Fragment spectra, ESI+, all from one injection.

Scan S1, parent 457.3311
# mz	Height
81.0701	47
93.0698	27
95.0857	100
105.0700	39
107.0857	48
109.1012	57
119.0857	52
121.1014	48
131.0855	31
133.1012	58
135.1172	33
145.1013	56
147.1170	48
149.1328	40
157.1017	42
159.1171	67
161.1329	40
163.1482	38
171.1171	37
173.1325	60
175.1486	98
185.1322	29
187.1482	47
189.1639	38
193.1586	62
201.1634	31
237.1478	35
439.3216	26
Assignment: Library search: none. Formula: undetermined. Losses from the precursor: H2O to 439.3216. Fragments with one fitting formula: 173.1325 C13H17+, 171.1171 C13H15+, 163.1482 C12H19+, 161.1329 C12H17+, 159.1171 C12H15+, 157.1017 C12H13+, 149.1328 C11H17+, 147.1170 C11H15+, 145.1013 C11H13+, 135.1172 C10H15+, 133.1012 C10H13+, 131.0855 C10H11+, 121.1014 C9H13+, 119.0857 C9H11+, 109.1012 C8H13+, 107.0857 C8H11+, 105.0700 C8H9+, 95.0857 C7H11+, 93.0698 C7H9+, 81.0701 C6H9+. RT 234 s.

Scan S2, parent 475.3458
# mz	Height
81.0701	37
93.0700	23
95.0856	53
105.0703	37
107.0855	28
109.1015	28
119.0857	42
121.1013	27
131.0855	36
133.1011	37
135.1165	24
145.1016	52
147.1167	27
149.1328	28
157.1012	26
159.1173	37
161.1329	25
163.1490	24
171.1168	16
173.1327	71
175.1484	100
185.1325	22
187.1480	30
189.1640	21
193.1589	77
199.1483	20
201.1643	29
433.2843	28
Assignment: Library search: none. Formula: undetermined. Fragments with one fitting formula: 173.1327 C13H17+, 171.1168 C13H15+, 163.1490 C12H19+, 161.1329 C12H17+, 159.1173 C12H15+, 157.1012 C12H13+, 149.1328 C11H17+, 147.1167 C11H15+, 145.1016 C11H13+, 135.1165 C10H15+, 133.1011 C10H13+, 131.0855 C10H11+, 121.1013 C9H13+, 119.0857 C9H11+, 109.1015 C8H13+, 107.0855 C8H11+, 105.0703 C8H9+, 95.0856 C7H11+, 93.0700 C7H9+, 81.0701 C6H9+. RT 234 s.

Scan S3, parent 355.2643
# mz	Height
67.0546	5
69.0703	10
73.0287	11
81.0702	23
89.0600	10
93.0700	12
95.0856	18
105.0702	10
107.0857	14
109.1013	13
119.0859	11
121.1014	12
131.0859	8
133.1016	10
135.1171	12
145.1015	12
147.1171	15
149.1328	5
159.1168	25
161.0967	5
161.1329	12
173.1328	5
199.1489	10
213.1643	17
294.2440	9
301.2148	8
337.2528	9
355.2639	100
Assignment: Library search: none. Formula: undetermined. Losses from the precursor: H2O to 337.2528. Fragments with one fitting formula: 173.1328 C13H17+, 161.1329 C12H17+, 159.1168 C12H15+, 149.1328 C11H17+, 147.1171 C11H15+, 145.1015 C11H13+, 135.1171 C10H15+, 133.1016 C10H13+, 131.0859 C10H11+, 121.1014 C9H13+, 119.0859 C9H11+, 109.1013 C8H13+, 107.0857 C8H11+, 105.0702 C8H9+, 95.0856 C7H11+, 93.0700 C7H9+, 89.0600 C4H9O2+, 81.0702 C6H9+, 73.0287 C3H5O2+, 69.0703 C5H9+, 67.0546 C5H7+. Often a marker: 89.0600 (polyethylene glycol unit); isomers are possible. RT 210 s.

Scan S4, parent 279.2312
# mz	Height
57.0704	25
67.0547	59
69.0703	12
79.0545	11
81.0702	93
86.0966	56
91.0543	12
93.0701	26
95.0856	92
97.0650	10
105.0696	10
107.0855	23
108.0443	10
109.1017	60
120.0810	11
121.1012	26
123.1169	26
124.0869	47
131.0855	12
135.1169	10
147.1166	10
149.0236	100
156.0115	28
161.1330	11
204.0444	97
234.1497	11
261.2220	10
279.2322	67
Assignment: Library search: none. Formula: undetermined. Fragments with one fitting formula: 161.1330 C12H17+, 147.1166 C11H15+, 135.1169 C10H15+, 123.1169 C9H15+, 121.1012 C9H13+, 109.1017 C8H13+, 107.0855 C8H11+, 105.0696 C8H9+, 95.0856 C7H11+, 93.0701 C7H9+, 91.0543 C7H7+, 86.0966 C5H12N+, 81.0702 C6H9+, 79.0545 C6H7+, 69.0703 C5H9+, 67.0547 C5H7+, 57.0704 C4H9+. Often a marker: 86.0966 (leucine or isoleucine immonium); isomers are possible. RT 221 s.

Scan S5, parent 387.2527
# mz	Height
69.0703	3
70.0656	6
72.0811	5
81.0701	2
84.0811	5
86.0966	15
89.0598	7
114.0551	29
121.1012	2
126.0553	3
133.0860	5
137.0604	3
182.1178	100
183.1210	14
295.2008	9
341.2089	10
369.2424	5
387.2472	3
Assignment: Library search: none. Formula: undetermined. Fragments with one fitting formula: 114.0551 C5H8NO2+, 89.0598 C4H9O2+, 86.0966 C5H12N+, 70.0656 C4H8N+. RT 208 s.

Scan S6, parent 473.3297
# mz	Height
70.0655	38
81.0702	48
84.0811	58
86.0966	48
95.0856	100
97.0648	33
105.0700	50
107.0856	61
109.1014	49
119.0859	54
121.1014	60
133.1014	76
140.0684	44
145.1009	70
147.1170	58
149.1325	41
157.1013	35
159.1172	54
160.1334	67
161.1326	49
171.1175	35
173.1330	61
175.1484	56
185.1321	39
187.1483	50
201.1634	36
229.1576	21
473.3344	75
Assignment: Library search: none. Formula: undetermined. Fragments with one fitting formula: 173.1330 C13H17+, 171.1175 C13H15+, 161.1326 C12H17+, 159.1172 C12H15+, 157.1013 C12H13+, 149.1325 C11H17+, 147.1170 C11H15+, 145.1009 C11H13+, 133.1014 C10H13+, 121.1014 C9H13+, 119.0859 C9H11+, 109.1014 C8H13+, 107.0856 C8H11+, 105.0700 C8H9+, 95.0856 C7H11+, 86.0966 C5H12N+, 84.0811 C5H10N+, 81.0702 C6H9+, 70.0655 C4H8N+. Often a marker: 86.0966 (leucine or isoleucine immonium), 84.0811 (lysine or pipecolate immonium), 70.0655 (proline immonium); isomers are possible. RT 222 s.

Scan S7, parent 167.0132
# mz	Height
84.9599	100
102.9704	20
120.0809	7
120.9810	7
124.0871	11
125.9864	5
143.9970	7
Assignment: Likely inorganic or metal-containing ion. Confidence 0.80. RT 252 s.

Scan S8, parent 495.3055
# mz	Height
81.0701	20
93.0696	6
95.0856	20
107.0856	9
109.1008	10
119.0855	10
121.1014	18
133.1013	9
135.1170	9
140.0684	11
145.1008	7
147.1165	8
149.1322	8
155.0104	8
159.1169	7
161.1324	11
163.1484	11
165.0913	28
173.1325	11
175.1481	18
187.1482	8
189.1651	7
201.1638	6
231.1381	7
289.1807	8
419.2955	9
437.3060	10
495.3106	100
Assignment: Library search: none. Formula: undetermined. Fragments with one fitting formula: 173.1325 C13H17+, 163.1484 C12H19+, 161.1324 C12H17+, 159.1169 C12H15+, 149.1322 C11H17+, 147.1165 C11H15+, 145.1008 C11H13+, 135.1170 C10H15+, 133.1013 C10H13+, 121.1014 C9H13+, 119.0855 C9H11+, 109.1008 C8H13+, 107.0856 C8H11+, 95.0856 C7H11+, 93.0696 C7H9+, 81.0701 C6H9+. RT 283 s.

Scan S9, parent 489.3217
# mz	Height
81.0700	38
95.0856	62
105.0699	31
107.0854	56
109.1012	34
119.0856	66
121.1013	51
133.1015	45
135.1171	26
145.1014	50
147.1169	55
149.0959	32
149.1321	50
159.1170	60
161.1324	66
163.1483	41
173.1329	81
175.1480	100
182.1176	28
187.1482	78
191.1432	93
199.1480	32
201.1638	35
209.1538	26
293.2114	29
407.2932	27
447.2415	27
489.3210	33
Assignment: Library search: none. Formula: undetermined. Fragments with one fitting formula: 173.1329 C13H17+, 163.1483 C12H19+, 161.1324 C12H17+, 159.1170 C12H15+, 149.1321 C11H17+, 147.1169 C11H15+, 145.1014 C11H13+, 135.1171 C10H15+, 133.1015 C10H13+, 121.1013 C9H13+, 119.0856 C9H11+, 109.1012 C8H13+, 107.0854 C8H11+, 105.0699 C8H9+, 95.0856 C7H11+, 81.0700 C6H9+. RT 259 s.

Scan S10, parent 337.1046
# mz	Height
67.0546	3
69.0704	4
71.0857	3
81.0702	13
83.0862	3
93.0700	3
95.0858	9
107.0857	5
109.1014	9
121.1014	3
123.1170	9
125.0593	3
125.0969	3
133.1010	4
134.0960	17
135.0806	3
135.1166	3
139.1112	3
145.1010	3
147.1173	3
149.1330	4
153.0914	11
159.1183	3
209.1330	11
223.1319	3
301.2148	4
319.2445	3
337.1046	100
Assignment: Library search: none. Formula: undetermined. Fragments with one fitting formula: 149.1330 C11H17+, 147.1173 C11H15+, 145.1010 C11H13+, 135.1166 C10H15+, 134.0960 C9H12N+, 133.1010 C10H13+, 125.0969 C8H13O+, 123.1170 C9H15+, 121.1014 C9H13+, 109.1014 C8H13+, 107.0857 C8H11+, 95.0858 C7H11+, 93.0700 C7H9+, 83.0862 C6H11+, 81.0702 C6H9+, 71.0857 C5H11+, 69.0704 C5H9+, 67.0546 C5H7+. RT 228 s.

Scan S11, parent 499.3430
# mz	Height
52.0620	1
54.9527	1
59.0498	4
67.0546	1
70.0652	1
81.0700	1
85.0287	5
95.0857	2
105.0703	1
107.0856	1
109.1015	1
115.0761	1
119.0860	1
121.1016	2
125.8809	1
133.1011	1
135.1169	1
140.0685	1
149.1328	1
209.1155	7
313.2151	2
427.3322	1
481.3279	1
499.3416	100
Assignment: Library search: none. Formula: undetermined. Fragments with one fitting formula: 149.1328 C11H17+, 135.1169 C10H15+, 133.1011 C10H13+, 121.1016 C9H13+, 119.0860 C9H11+, 115.0761 C6H11O2+, 109.1015 C8H13+, 107.0856 C8H11+, 105.0703 C8H9+, 95.0857 C7H11+, 85.0287 C4H5O2+, 81.0700 C6H9+, 70.0652 C4H8N+, 67.0546 C5H7+, 59.0498 C3H7O+. RT 269 s.

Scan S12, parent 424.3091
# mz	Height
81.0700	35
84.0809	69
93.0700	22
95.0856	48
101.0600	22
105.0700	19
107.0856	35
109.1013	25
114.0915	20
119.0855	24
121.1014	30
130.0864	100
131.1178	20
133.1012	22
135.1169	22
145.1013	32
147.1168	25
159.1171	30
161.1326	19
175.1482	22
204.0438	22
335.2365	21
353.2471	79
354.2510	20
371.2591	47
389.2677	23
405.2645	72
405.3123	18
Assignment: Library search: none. Formula: undetermined. Fragments with one fitting formula: 161.1326 C12H17+, 159.1171 C12H15+, 147.1168 C11H15+, 145.1013 C11H13+, 135.1169 C10H15+, 133.1012 C10H13+, 121.1014 C9H13+, 119.0855 C9H11+, 109.1013 C8H13+, 107.0856 C8H11+, 105.0700 C8H9+, 95.0856 C7H11+, 93.0700 C7H9+, 84.0809 C5H10N+, 81.0700 C6H9+. Often a marker: 84.0809 (lysine or pipecolate immonium); isomers are possible. RT 253 s.

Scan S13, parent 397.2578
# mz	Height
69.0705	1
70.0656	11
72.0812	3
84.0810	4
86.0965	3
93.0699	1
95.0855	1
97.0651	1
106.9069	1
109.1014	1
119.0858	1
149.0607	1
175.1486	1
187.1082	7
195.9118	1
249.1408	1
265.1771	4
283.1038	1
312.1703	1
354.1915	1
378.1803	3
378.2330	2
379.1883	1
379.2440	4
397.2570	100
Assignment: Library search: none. Formula: undetermined. Fragments with one fitting formula: 119.0858 C9H11+, 109.1014 C8H13+, 95.0855 C7H11+, 93.0699 C7H9+, 86.0965 C5H12N+, 84.0810 C5H10N+, 72.0812 C4H10N+, 70.0656 C4H8N+, 69.0705 C5H9+. Often a marker: 86.0965 (leucine or isoleucine immonium), 84.0810 (lysine or pipecolate immonium), 70.0656 (proline immonium); isomers are possible. RT 212 s.

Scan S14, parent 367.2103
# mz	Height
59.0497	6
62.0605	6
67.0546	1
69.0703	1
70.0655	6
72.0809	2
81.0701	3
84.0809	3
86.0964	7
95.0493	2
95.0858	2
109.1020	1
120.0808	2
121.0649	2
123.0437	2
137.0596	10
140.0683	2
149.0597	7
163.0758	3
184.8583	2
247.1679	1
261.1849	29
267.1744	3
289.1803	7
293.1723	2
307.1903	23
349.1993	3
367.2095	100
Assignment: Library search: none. Formula: undetermined. Losses from the precursor: C2H4O2 to 307.1903. Fragments with one fitting formula: 109.1020 C8H13+, 95.0858 C7H11+, 86.0964 C5H12N+, 84.0809 C5H10N+, 81.0701 C6H9+, 72.0809 C4H10N+, 70.0655 C4H8N+, 69.0703 C5H9+, 67.0546 C5H7+, 62.0605 C2H8NO+, 59.0497 C3H7O+. Often a marker: 86.0964 (leucine or isoleucine immonium), 70.0655 (proline immonium); isomers are possible. RT 207 s.

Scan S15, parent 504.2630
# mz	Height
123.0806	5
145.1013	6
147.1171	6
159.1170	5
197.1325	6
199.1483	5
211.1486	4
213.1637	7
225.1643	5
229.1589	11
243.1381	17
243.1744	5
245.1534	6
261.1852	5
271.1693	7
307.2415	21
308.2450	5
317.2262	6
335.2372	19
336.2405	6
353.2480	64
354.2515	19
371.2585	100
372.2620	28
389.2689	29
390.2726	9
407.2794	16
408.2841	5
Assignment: Composition C24H42NO8S+; not identified further. RT 211 s.

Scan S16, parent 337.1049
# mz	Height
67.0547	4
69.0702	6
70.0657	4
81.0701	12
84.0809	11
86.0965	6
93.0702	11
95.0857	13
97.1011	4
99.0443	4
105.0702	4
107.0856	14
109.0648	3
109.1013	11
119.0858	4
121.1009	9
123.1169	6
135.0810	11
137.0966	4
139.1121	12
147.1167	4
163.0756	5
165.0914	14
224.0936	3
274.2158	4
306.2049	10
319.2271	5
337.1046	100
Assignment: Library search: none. Formula: undetermined. Fragments with one fitting formula: 147.1167 C11H15+, 137.0966 C9H13O+, 135.0810 C9H11O+, 123.1169 C9H15+, 121.1009 C9H13+, 119.0858 C9H11+, 109.1013 C8H13+, 107.0856 C8H11+, 105.0702 C8H9+, 97.1011 C7H13+, 95.0857 C7H11+, 93.0702 C7H9+, 86.0965 C5H12N+, 84.0809 C5H10N+, 81.0701 C6H9+, 70.0657 C4H8N+, 69.0702 C5H9+, 67.0547 C5H7+. Often a marker: 86.0965 (leucine or isoleucine immonium), 84.0809 (lysine or pipecolate immonium), 70.0657 (proline immonium); isomers are possible. RT 203 s.

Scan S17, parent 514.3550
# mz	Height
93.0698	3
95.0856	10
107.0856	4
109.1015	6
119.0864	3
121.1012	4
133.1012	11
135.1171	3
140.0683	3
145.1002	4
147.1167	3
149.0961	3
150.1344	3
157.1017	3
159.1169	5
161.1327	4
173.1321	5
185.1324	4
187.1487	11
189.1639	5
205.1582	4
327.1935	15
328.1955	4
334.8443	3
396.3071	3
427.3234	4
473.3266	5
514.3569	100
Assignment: Ion formula probably C31H48NO5+. This scan alone may not settle the call. Confidence 0.85. RT 275 s.
Peak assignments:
m/z 514.3569 precursor
m/z 473.3266 C29H45O5+ loss of C2H3N
m/z 327.1935 C21H27O3+
m/z 205.1582 C14H21O+
m/z 189.1639 C14H21+
m/z 187.1487 C14H19+
m/z 185.1324 C14H17+
m/z 173.1321 C13H17+
m/z 161.1327 C12H17+
m/z 159.1169 C12H15+
m/z 157.1017 C12H13+
m/z 149.0961 C10H13O+
m/z 147.1167 C11H15+
m/z 145.1002 C11H13+
m/z 135.1171 C10H15+
m/z 133.1012 C10H13+
m/z 121.1012 C9H13+
m/z 119.0864 C9H11+
m/z 109.1015 C8H13+
m/z 107.0856 C8H11+
m/z 95.0856 C7H11+
m/z 93.0698 C7H9+

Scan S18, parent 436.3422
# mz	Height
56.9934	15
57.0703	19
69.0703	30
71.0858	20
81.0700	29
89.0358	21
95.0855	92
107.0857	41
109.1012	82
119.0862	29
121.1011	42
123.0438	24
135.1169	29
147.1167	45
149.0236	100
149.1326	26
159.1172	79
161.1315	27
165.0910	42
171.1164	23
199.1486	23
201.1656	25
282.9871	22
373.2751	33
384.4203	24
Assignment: Ion C26H46NO4+, likely [M+NH4]+ of C26H42O4; structure open. Confidence 0.82. RT 274 s.
Peak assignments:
m/z 373.2751 C24H37O3+ loss of C2H9NO
m/z 199.1486 C15H19+
m/z 171.1164 C13H15+
m/z 165.0910 C10H13O2+
m/z 159.1172 C12H15+
m/z 149.1326 C11H17+
m/z 149.0236 C8H5O3+
m/z 147.1167 C11H15+
m/z 135.1169 C10H15+
m/z 123.0438 C7H7O2+
m/z 121.1011 C9H13+
m/z 119.0862 C9H11+
m/z 109.1012 C8H13+
m/z 107.0857 C8H11+
m/z 95.0855 C7H11+
m/z 81.0700 C6H9+
m/z 71.0858 C5H11+
m/z 69.0703 C5H9+
m/z 57.0703 C4H9+

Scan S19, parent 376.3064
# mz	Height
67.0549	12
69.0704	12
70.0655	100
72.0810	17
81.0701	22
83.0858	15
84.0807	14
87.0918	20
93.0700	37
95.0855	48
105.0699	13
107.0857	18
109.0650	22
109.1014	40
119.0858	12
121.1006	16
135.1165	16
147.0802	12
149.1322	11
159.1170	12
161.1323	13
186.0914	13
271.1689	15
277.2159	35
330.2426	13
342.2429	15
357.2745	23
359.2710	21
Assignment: Ion formula probably C20H42NO5+. This ion alone may not settle the call. Confidence 0.66. RT 230 s.
Peak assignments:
m/z 277.2159 C18H29O2+ loss of C2H13NO3
m/z 161.1323 C12H17+
m/z 159.1170 C12H15+
m/z 149.1322 C11H17+
m/z 147.0802 C10H11O+
m/z 135.1165 C10H15+
m/z 121.1006 C9H13+
m/z 119.0858 C9H11+
m/z 109.1014 C8H13+
m/z 109.0650 C7H9O+
m/z 107.0857 C8H11+
m/z 105.0699 C8H9+
m/z 95.0855 C7H11+
m/z 93.0700 C7H9+
m/z 83.0858 C6H11+
m/z 81.0701 C6H9+
m/z 69.0704 C5H9+
m/z 67.0549 C5H7+

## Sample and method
Organism: Mus musculus
MS platform: QExactive
Material: feces
Strain: DBA/2J
Time: 2 weeks
Study: Mouse Paroxetine administration
Accession: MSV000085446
